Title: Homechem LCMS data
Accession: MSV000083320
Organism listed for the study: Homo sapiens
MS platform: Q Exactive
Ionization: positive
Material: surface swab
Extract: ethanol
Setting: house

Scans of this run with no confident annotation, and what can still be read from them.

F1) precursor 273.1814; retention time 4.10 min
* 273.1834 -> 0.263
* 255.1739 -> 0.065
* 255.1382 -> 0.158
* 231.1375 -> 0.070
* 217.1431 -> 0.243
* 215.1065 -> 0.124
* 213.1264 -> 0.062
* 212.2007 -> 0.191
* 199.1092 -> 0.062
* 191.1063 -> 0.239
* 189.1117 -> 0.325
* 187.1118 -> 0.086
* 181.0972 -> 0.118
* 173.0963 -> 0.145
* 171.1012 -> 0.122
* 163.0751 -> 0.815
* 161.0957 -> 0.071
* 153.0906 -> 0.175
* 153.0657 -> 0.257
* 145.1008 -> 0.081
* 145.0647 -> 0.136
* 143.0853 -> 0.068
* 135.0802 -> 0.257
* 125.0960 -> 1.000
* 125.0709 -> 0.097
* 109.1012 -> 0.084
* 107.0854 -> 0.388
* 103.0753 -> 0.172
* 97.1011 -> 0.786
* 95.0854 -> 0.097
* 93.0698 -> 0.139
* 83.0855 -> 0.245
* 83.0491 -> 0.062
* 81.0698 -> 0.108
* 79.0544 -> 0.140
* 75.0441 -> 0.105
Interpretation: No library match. Candidate ion formulas, none certain: C13H25N2O4+ (score 0.68, explains 84%). Top candidate: [M+H]+ of C13H24N2O4. If C13H25N2O4+: fragment formulas: 217.1431 C11H21O4+, 191.1063 C12H15O2+, 189.1117 C9H17O4+, 173.0963 C12H13O+, 171.1012 C9H15O3+, 163.0751 C10H11O2+, 161.0957 C11H13O+, 153.0906 C9H13O2+, 145.1008 C11H13+, 145.0647 C10H9O+, 143.0853 C11H11+, 125.0709 C6H9N2O+, 109.1012 C8H13+, 107.0854 C8H11+, 103.0753 C5H11O2+, 97.1011 C7H13+, 95.0854 C7H11+, 93.0698 C7H9+, 83.0855 C6H11+, 83.0491 C5H7O+, 81.0698 C6H9+, 79.0544 C6H7+, 75.0441 C3H7O2+.

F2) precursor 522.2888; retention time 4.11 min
* 487.2526 -> 0.394 [C24H39O10+]
* 469.2409 -> 0.099 [C24H37O9+]
* 317.1591 -> 0.387 [C15H25O7+]
* 281.1375 -> 0.109 [C15H21O5+]
* 245.1381 -> 0.750 [C12H21O5+]
* 243.1226 -> 0.188 [C12H19O5+]
* 227.1275 -> 1.000 [C12H19O4+]
* 225.1115 -> 0.133 [C12H17O4+]
* 215.1267 -> 0.099 [C11H19O4+]
* 207.1014 -> 0.092 [C12H15O3+]
* 197.1167 -> 0.236 [C11H17O3+]
* 189.1118 -> 0.603 [C9H17O4+]
* 189.0910 -> 0.104 [C12H13O2+]
* 179.1064 -> 0.210 [C11H15O2+]
* 171.1017 -> 0.246 [C9H15O3+]
* 161.0959 -> 0.245 [C11H13O+]
* 153.0904 -> 0.114 [C9H13O2+]
* 151.1117 -> 0.113 [C10H15O+]
* 143.1066 -> 0.060 [C8H15O2+]
* 143.0852 -> 0.052 [C11H11+]
* 135.0803 -> 0.094
* 133.1010 -> 0.204 [C10H13+]
* 127.1115 -> 0.070 [C8H15O+]
* 125.0959 -> 0.733
* 123.1167 -> 0.052 [C9H15+]
* 119.0853 -> 0.074 [C9H11+]
* 111.0802 -> 0.050 [C7H11O+]
* 109.1011 -> 0.115 [C8H13+]
* 107.0854 -> 0.204 [C8H11+]
* 97.1011 -> 0.473 [C7H13+]
* 95.0490 -> 0.076 [C6H7O+]
* 93.0697 -> 0.076 [C7H9+]
* 91.0542 -> 0.096 [C7H7+]
* 83.0856 -> 0.124 [C6H11+]
* 81.0699 -> 0.095 [C6H9+]
* 79.0542 -> 0.096 [C6H7+]
Interpretation: Ion formula probably C24H44NO11+.

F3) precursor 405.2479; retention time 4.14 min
* 387.2376 -> 0.468 [C20H35O7+]
* 369.2268 -> 0.186 [C20H33O6+]
* 295.1903 -> 0.031
* 245.1380 -> 0.380 [C12H21O5+]
* 227.1273 -> 0.297 [C12H19O4+]
* 217.1431 -> 0.372 [C11H21O4+]
* 199.1328 -> 0.042 [C11H19O3+]
* 189.1119 -> 0.636 [C9H17O4+]
* 171.1014 -> 0.164 [C9H15O3+]
* 153.0907 -> 0.130 [C9H13O2+]
* 151.0752 -> 0.032
* 149.0958 -> 0.029
* 147.1166 -> 0.028
* 147.0440 -> 0.034
* 143.1067 -> 0.095 [C8H15O2+]
* 137.0599 -> 0.059 [C8H9O2+]
* 135.0801 -> 0.069
* 133.1009 -> 0.048 [C10H13+]
* 125.0959 -> 1.000
* 121.1013 -> 0.027
* 121.0643 -> 0.030
* 111.0802 -> 0.051 [C7H11O+]
* 109.1009 -> 0.041 [C8H13+]
* 109.0647 -> 0.046 [C7H9O+]
* 107.0854 -> 0.293 [C8H11+]
* 105.0695 -> 0.034
* 99.0440 -> 0.031
* 97.1011 -> 0.770 [C7H13+]
* 95.0855 -> 0.061 [C7H11+]
* 95.0490 -> 0.046 [C6H7O+]
* 93.0697 -> 0.062 [C7H9+]
* 85.0648 -> 0.027
* 83.0855 -> 0.215 [C6H11+]
* 83.0491 -> 0.039
* 81.0700 -> 0.108 [C6H9+]
* 79.0542 -> 0.160 [C6H7+]
Interpretation: Ion formula probably C20H37O8+.

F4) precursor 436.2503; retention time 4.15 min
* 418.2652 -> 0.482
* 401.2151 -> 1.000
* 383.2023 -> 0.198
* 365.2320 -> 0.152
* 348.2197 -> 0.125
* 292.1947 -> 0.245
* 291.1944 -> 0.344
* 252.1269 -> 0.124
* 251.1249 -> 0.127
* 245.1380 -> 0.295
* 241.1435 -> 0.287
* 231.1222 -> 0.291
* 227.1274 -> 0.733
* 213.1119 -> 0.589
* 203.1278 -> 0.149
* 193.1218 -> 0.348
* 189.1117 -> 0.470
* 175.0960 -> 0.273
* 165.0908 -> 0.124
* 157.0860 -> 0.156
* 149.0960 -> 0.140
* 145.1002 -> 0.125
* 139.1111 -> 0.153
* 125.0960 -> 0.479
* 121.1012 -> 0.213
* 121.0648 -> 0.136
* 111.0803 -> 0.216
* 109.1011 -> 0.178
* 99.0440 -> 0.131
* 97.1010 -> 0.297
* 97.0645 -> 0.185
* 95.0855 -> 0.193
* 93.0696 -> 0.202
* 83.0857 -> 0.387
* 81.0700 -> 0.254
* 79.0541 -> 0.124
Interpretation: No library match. Candidate ion formulas, none certain: C24H38NO4S+ (score 0.71, explains 85%). Top candidate: [M+H]+ of C24H37NO4S. If C24H38NO4S+: fragments: 401.2151 C24H33O3S+, 383.2023 C24H31O2S+, 348.2197 C17H34NO4S+, 292.1947 C14H30NO3S+, 291.1944 C18H27O3+, 252.1269 C10H22NO4S+, 241.1435 C13H21O4+, 227.1274 C12H19O4+, 213.1119 C11H17O4+, 203.1278 C10H19O4+, 193.1218 C12H17O2+, 189.1117 C9H17O4+, 175.0960 C8H15O4+, 165.0908 C10H13O2+, 157.0860 C8H13O3+, 149.0960 C10H13O+, 145.1002 C11H13+, 139.1111 C9H15O+, 121.1012 C9H13+, 121.0648 C8H9O+, 111.0803 C7H11O+, 109.1011 C8H13+, 99.0440 C5H7O2+, 97.1010 C7H13+, 97.0645 C6H9O+, 95.0855 C7H11+, 93.0696 C7H9+, 83.0857 C6H11+, 81.0700 C6H9+, 79.0541 C6H7+.

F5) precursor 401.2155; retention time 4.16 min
* 401.2154 -> 0.555 [C20H33O8+ precursor]
* 383.2534 -> 0.178
* 365.2454 -> 0.190
* 291.1947 -> 0.271 [C18H27O3+]
* 249.1120 -> 0.206
* 213.1115 -> 0.161 [C11H17O4+]
* 203.1273 -> 0.189 [C10H19O4+]
* 193.1217 -> 0.180 [C12H17O2+]
* 189.1119 -> 0.381 [C9H17O4+]
* 175.0963 -> 0.221 [C8H15O4+]
* 165.0908 -> 0.176 [C10H13O2+]
* 151.0387 -> 0.273 [C8H7O3+]
* 149.0962 -> 0.170 [C10H13O+]
* 143.0701 -> 0.515 [C7H11O3+]
* 139.1115 -> 0.432 [C9H15O+]
* 137.0959 -> 0.208 [C9H13O+]
* 135.0802 -> 0.165
* 133.1007 -> 0.180 [C10H13+]
* 125.0959 -> 0.908
* 125.0595 -> 0.206 [C7H9O2+]
* 123.0803 -> 0.202
* 123.0439 -> 0.197 [C7H7O2+]
* 121.1010 -> 0.483 [C9H13+]
* 119.0853 -> 0.220 [C9H11+]
* 111.0803 -> 0.428 [C7H11O+]
* 109.1008 -> 0.268 [C8H13+]
* 107.0853 -> 0.418 [C8H11+]
* 105.0697 -> 0.180 [C8H9+]
* 97.1011 -> 0.688 [C7H13+]
* 97.0650 -> 0.311 [C6H9O+]
* 95.0854 -> 0.391 [C7H11+]
* 95.0491 -> 0.202 [C6H7O+]
* 93.0698 -> 0.428 [C7H9+]
* 83.0855 -> 1.000 [C6H11+]
* 81.0699 -> 0.458 [C6H9+]
* 79.0543 -> 0.384 [C6H7+]
Interpretation: Likely formula C20H32O8 ([M+H]+, ion C20H33O8+). This scan alone may not settle the call. Estimated probability 0.77.
Possible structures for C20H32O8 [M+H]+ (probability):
- (AA-BD)2 cylic, O=C1CCCCC(=O)OCCCCOC(=O)CCCCC(=O)OCCCCO1, p=0.36
- not listed, p=0.64

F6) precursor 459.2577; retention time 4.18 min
* 459.2583 -> 0.331 [C23H39O9+ precursor]
* 441.2477 -> 0.112 [C23H37O8+]
* 271.1534 -> 0.145 [C14H23O5+]
* 253.1433 -> 0.168 [C14H21O4+]
* 245.1383 -> 0.122 [C12H21O5+]
* 227.1274 -> 0.316 [C12H19O4+]
* 215.1277 -> 0.239 [C11H19O4+]
* 189.1118 -> 0.345 [C9H17O4+]
* 179.1063 -> 0.185 [C11H15O2+]
* 171.1012 -> 0.078 [C9H15O3+]
* 169.1221 -> 0.082 [C10H17O2+]
* 161.0959 -> 0.245 [C11H13O+]
* 153.0908 -> 0.057 [C9H13O2+]
* 151.1116 -> 0.417 [C10H15O+]
* 143.0854 -> 0.085 [C11H11+]
* 137.0961 -> 0.065 [C9H13O+]
* 135.0801 -> 0.102
* 133.1010 -> 1.000 [C10H13+]
* 125.0960 -> 0.633
* 123.1165 -> 0.059 [C9H15+]
* 123.0803 -> 0.136
* 119.0854 -> 0.097 [C9H11+]
* 117.0696 -> 0.069 [C9H9+]
* 111.0800 -> 0.060 [C7H11O+]
* 109.1010 -> 0.344 [C8H13+]
* 107.0854 -> 0.321 [C8H11+]
* 105.0697 -> 0.175 [C8H9+]
* 99.0437 -> 0.065 [C5H7O2+]
* 97.1011 -> 0.561 [C7H13+]
* 95.0489 -> 0.055 [C6H7O+]
* 93.0698 -> 0.126 [C7H9+]
* 91.0542 -> 0.262 [C7H7+]
* 85.0649 -> 0.057 [C5H9O+]
* 83.0856 -> 0.203 [C6H11+]
* 81.0699 -> 0.162 [C6H9+]
* 79.0543 -> 0.109 [C6H7+]
Interpretation: Ion formula probably C23H39O9+. Estimated probability 0.83.

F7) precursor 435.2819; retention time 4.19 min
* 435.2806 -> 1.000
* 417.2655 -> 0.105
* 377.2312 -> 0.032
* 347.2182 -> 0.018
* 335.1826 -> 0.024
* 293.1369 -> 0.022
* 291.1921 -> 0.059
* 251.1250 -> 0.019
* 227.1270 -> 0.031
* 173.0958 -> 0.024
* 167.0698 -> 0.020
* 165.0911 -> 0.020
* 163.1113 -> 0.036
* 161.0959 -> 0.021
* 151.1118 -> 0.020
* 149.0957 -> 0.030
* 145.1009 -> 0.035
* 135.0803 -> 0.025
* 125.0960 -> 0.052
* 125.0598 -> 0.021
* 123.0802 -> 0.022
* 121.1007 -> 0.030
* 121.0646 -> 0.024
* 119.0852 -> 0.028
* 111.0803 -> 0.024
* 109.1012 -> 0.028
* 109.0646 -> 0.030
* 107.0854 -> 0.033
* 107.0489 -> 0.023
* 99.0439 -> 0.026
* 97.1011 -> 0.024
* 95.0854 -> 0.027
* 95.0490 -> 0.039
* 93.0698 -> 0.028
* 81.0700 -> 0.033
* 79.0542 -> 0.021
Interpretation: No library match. No formula scored well. Low-mass fragments fit 151.1118 C10H15O+, 145.1009 C11H13+, 125.0598 C7H9O2+, 121.1007 C9H13+, 121.0646 C8H9O+, 119.0852 C9H11+, 111.0803 C7H11O+, 109.1012 C8H13+, 109.0646 C7H9O+, 107.0854 C8H11+, 107.0489 C7H7O+, 99.0439 C5H7O2+, 97.1011 C7H13+, 95.0854 C7H11+, 95.0490 C6H7O+, 93.0698 C7H9+, 81.0700 C6H9+, 79.0542 C6H7+.

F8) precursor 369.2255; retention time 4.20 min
* 369.2270 -> 1.000 [C20H33O6+ precursor]
* 277.2164 -> 0.395 [C18H29O2+]
* 227.1278 -> 0.087 [C12H19O4+]
* 189.1118 -> 0.519 [C9H17O4+]
* 171.1013 -> 0.103 [C9H15O3+]
* 165.1273 -> 0.172 [C11H17O+]
* 163.1114 -> 0.138 [C11H15O+]
* 153.0908 -> 0.337 [C9H13O2+]
* 151.1117 -> 0.148 [C10H15O+]
* 149.0960 -> 0.115 [C10H13O+]
* 147.1165 -> 0.091 [C11H15+]
* 145.1006 -> 0.089 [C11H13+]
* 137.0962 -> 0.096 [C9H13O+]
* 135.0804 -> 0.123
* 133.1010 -> 0.115 [C10H13+]
* 127.1115 -> 0.089 [C8H15O+]
* 125.0959 -> 0.945
* 123.0806 -> 0.114
* 121.1012 -> 0.172 [C9H13+]
* 119.0854 -> 0.125 [C9H11+]
* 111.0805 -> 0.119 [C7H11O+]
* 109.1010 -> 0.181 [C8H13+]
* 109.0646 -> 0.093 [C7H9O+]
* 107.0853 -> 0.344 [C8H11+]
* 105.0697 -> 0.114 [C8H9+]
* 99.0439 -> 0.094 [C5H7O2+]
* 97.1010 -> 0.726 [C7H13+]
* 97.0646 -> 0.131 [C6H9O+]
* 95.0853 -> 0.185 [C7H11+]
* 95.0489 -> 0.178 [C6H7O+]
* 93.0698 -> 0.254 [C7H9+]
* 91.0542 -> 0.096 [C7H7+]
* 83.0854 -> 0.227 [C6H11+]
* 83.0491 -> 0.115 [C5H7O+]
* 81.0699 -> 0.336 [C6H9+]
* 79.0543 -> 0.302 [C6H7+]
Interpretation: Likely formula C20H32O6 ([M+H]+, ion C20H33O6+). Estimated probability 0.75.

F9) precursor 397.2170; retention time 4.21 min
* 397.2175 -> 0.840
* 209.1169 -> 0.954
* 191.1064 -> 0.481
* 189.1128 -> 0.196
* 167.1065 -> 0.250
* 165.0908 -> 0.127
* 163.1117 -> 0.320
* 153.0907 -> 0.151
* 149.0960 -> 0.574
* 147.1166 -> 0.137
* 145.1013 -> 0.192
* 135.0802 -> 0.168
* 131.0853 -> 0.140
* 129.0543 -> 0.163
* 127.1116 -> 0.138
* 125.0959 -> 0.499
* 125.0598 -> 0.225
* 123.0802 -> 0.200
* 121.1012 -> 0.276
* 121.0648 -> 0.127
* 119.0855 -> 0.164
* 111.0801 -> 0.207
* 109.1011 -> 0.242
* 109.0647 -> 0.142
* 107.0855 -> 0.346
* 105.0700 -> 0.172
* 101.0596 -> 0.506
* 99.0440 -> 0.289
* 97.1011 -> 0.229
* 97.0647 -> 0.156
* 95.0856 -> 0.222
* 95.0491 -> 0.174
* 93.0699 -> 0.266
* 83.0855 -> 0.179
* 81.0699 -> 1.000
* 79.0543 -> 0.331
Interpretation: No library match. Candidate ion formulas, none certain: C16H33N2O9+ (score 0.29, explains 100%). Low-mass fragments fit 163.1117 C11H15O+, 149.0960 C10H13O+, 147.1166 C11H15+, 145.1013 C11H13+, 131.0853 C10H11+, 129.0543 C6H9O3+, 127.1116 C8H15O+, 125.0598 C7H9O2+, 121.1012 C9H13+, 121.0648 C8H9O+, 119.0855 C9H11+, 109.1011 C8H13+, 109.0647 C7H9O+, 107.0855 C8H11+, 105.0700 C8H9+, 101.0596 C5H9O2+, 99.0440 C5H7O2+, 97.1011 C7H13+, 97.0647 C6H9O+, 95.0856 C7H11+, 95.0491 C6H7O+, 93.0699 C7H9+, 83.0855 C6H11+, 81.0699 C6H9+, 79.0543 C6H7+.

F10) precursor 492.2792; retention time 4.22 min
* 457.2426 -> 0.843 [C23H37O9+]
* 439.2315 -> 0.636 [C23H35O8+]
* 301.1646 -> 0.098 [C15H25O6+]
* 283.1535 -> 0.433 [C15H23O5+]
* 269.1383 -> 0.164 [C14H21O5+]
* 245.1381 -> 0.123 [C12H21O5+]
* 231.1226 -> 0.269 [C11H19O5+]
* 227.1275 -> 0.789 [C12H19O4+]
* 213.1118 -> 1.000 [C11H17O4+]
* 209.1169 -> 0.091 [C12H17O3+]
* 195.1017 -> 0.129 [C11H15O3+]
* 191.1064 -> 0.291 [C12H15O2+]
* 189.1114 -> 0.160 [C9H17O4+]
* 181.1220 -> 0.356 [C11H17O2+]
* 175.0965 -> 0.223 [C8H15O4+]
* 167.1064 -> 0.526 [C10H15O2+]
* 163.1117 -> 0.309 [C11H15O+]
* 157.0854 -> 0.157 [C8H13O3+]
* 153.1275 -> 0.167 [C10H17O+]
* 149.0960 -> 0.106 [C10H13O+]
* 145.1012 -> 0.078 [C11H13+]
* 139.1111 -> 0.088 [C9H15O+]
* 135.1170 -> 0.078 [C10H15+]
* 131.0854 -> 0.106 [C10H11+]
* 125.0959 -> 0.246
* 121.1010 -> 0.142 [C9H13+]
* 111.0804 -> 0.199 [C7H11O+]
* 111.0437 -> 0.206 [C6H7O2+]
* 109.1009 -> 0.104 [C8H13+]
* 107.0855 -> 0.131 [C8H11+]
* 97.1011 -> 0.118 [C7H13+]
* 95.0853 -> 0.088 [C7H11+]
* 93.0697 -> 0.092 [C7H9+]
* 83.0855 -> 0.281 [C6H11+]
* 81.0700 -> 0.076 [C6H9+]
* 79.0543 -> 0.079 [C6H7+]
Interpretation: Ion formula probably C23H42NO10+.

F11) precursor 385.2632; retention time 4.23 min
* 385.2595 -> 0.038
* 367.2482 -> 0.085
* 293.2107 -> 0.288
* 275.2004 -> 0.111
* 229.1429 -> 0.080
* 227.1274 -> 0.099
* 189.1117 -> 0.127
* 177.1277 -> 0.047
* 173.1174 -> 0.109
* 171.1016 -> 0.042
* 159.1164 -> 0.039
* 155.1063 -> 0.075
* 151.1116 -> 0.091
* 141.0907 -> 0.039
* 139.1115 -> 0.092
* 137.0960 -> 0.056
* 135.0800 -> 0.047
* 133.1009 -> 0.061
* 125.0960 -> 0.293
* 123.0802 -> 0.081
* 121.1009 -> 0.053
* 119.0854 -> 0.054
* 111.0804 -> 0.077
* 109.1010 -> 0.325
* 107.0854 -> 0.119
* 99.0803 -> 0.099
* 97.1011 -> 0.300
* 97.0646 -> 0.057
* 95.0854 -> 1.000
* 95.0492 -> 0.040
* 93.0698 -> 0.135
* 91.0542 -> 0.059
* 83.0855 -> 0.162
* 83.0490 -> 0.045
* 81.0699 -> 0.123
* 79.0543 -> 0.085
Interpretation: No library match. No formula scored well. Low-mass fragments fit 173.1174 C9H17O3+, 151.1116 C10H15O+, 139.1115 C9H15O+, 137.0960 C9H13O+, 133.1009 C10H13+, 121.1009 C9H13+, 119.0854 C9H11+, 111.0804 C7H11O+, 109.1010 C8H13+, 107.0854 C8H11+, 99.0803 C6H11O+, 97.1011 C7H13+, 97.0646 C6H9O+, 95.0854 C7H11+, 93.0698 C7H9+, 91.0542 C7H7+, 83.0855 C6H11+, 81.0699 C6H9+, 79.0543 C6H7+.

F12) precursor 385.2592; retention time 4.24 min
* 367.2466 -> 0.050 [C21H35O5+]
* 293.2106 -> 0.178 [C18H29O3+]
* 275.1998 -> 0.082 [C18H27O2+]
* 229.1424 -> 0.045 [C12H21O4+]
* 227.1275 -> 0.097 [C12H19O4+]
* 189.1120 -> 0.139 [C9H17O4+]
* 173.1167 -> 0.061 [C9H17O3+]
* 163.1116 -> 0.041 [C11H15O+]
* 161.0956 -> 0.033
* 155.1066 -> 0.048 [C9H15O2+]
* 151.1116 -> 0.075 [C10H15O+]
* 149.0959 -> 0.037
* 141.0909 -> 0.045 [C8H13O2+]
* 139.1118 -> 0.058 [C9H15O+]
* 137.0958 -> 0.057 [C9H13O+]
* 135.0801 -> 0.034
* 133.1011 -> 0.057 [C10H13+]
* 125.0959 -> 0.313
* 123.0804 -> 0.080
* 121.1011 -> 0.052 [C9H13+]
* 119.0852 -> 0.062 [C9H11+]
* 113.0962 -> 0.037
* 111.0802 -> 0.064 [C7H11O+]
* 109.1011 -> 0.218 [C8H13+]
* 107.0855 -> 0.112 [C8H11+]
* 99.0804 -> 0.080 [C6H11O+]
* 97.1011 -> 0.282 [C7H13+]
* 97.0647 -> 0.066 [C6H9O+]
* 95.0854 -> 1.000 [C7H11+]
* 95.0491 -> 0.040
* 93.0699 -> 0.109 [C7H9+]
* 91.0541 -> 0.037
* 83.0856 -> 0.144 [C6H11+]
* 83.0493 -> 0.035
* 81.0699 -> 0.104 [C6H9+]
* 79.0543 -> 0.069 [C6H7+]
Interpretation: Ion formula probably C21H37O6+. Estimated probability 0.74.

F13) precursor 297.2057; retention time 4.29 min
* 282.1608 -> 0.279
* 279.1955 -> 0.293 [C17H27O3+]
* 279.1594 -> 0.137
* 274.1040 -> 0.351
* 261.1850 -> 0.326 [C17H25O2+]
* 251.1800 -> 0.466
* 237.0906 -> 0.218
* 236.1559 -> 0.361
* 233.1543 -> 0.149 [C15H21O2+]
* 209.1326 -> 0.209 [C16H17+]
* 195.1166 -> 0.310 [C15H15+]
* 157.1015 -> 0.134 [C12H13+]
* 155.1069 -> 0.133 [C9H15O2+]
* 153.0909 -> 0.219 [C9H13O2+]
* 151.1116 -> 0.255 [C10H15O+]
* 149.0957 -> 0.155 [C10H13O+]
* 145.1010 -> 1.000 [C11H13+]
* 141.0912 -> 0.145 [C8H13O2+]
* 133.1012 -> 0.229 [C10H13+]
* 131.0853 -> 0.218 [C10H11+]
* 127.0754 -> 0.190 [C7H11O2+]
* 125.0962 -> 0.208
* 123.0802 -> 0.243
* 121.1009 -> 0.241 [C9H13+]
* 119.0852 -> 0.239 [C9H11+]
* 111.0806 -> 0.246 [C7H11O+]
* 109.1012 -> 0.251 [C8H13+]
* 109.0646 -> 0.270 [C7H9O+]
* 107.0854 -> 0.319 [C8H11+]
* 105.0699 -> 0.253 [C8H9+]
* 99.0803 -> 0.210 [C6H11O+]
* 97.0649 -> 0.157 [C6H9O+]
* 95.0854 -> 0.524 [C7H11+]
* 93.0697 -> 0.421 [C7H9+]
* 81.0699 -> 0.389 [C6H9+]
* 79.0543 -> 0.163 [C6H7+]
Interpretation: Ion formula probably C17H29O4+. Estimated probability 0.79.

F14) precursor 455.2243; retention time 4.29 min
* 455.2242 -> 1.000 [C21H36NaO9+ precursor]
* 267.1200 -> 0.150 [C12H20NaO5+]
* 257.1229 -> 0.010 [C9H21O8+]
* 245.1380 -> 0.050 [C12H21O5+]
* 229.0912 -> 0.006
* 227.1279 -> 0.006
* 225.1095 -> 0.005
* 211.0940 -> 0.200 [C9H16NaO4+]
* 189.1119 -> 0.044 [C9H17O4+]
* 171.1014 -> 0.013 [C9H15O3+]
* 153.0907 -> 0.006
* 149.0957 -> 0.006
* 143.1057 -> 0.006
* 135.0801 -> 0.007
* 133.1007 -> 0.008 [C10H13+]
* 125.0959 -> 0.059
* 123.0802 -> 0.007
* 111.0800 -> 0.010 [C7H11O+]
* 109.1010 -> 0.007
* 109.0646 -> 0.007
* 107.0856 -> 0.020 [C8H11+]
* 105.0699 -> 0.005
* 97.1011 -> 0.034 [C7H13+]
* 95.0852 -> 0.008 [C7H11+]
* 93.0697 -> 0.008 [C7H9+]
* 83.0856 -> 0.020 [C6H11+]
* 81.0699 -> 0.006
* 79.0543 -> 0.005
Interpretation: Ion formula probably C21H36NaO9+.

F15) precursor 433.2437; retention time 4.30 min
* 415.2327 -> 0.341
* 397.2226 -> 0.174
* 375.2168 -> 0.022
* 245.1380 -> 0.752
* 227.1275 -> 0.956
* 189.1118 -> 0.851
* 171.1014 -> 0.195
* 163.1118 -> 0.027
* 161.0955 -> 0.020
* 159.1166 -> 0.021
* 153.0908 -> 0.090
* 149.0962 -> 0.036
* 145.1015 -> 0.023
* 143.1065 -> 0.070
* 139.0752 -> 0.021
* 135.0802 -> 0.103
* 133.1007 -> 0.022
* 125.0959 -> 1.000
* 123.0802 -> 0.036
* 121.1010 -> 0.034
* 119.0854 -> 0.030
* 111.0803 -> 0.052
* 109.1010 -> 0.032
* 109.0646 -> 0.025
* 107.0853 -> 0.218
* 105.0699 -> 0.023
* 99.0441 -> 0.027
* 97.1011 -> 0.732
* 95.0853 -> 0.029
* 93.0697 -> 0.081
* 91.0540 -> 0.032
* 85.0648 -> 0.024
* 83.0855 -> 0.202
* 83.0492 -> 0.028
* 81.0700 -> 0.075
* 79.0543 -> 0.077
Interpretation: Likely magnesium adduct ion: MgC18H39N3O5S+. Estimated probability 0.54.
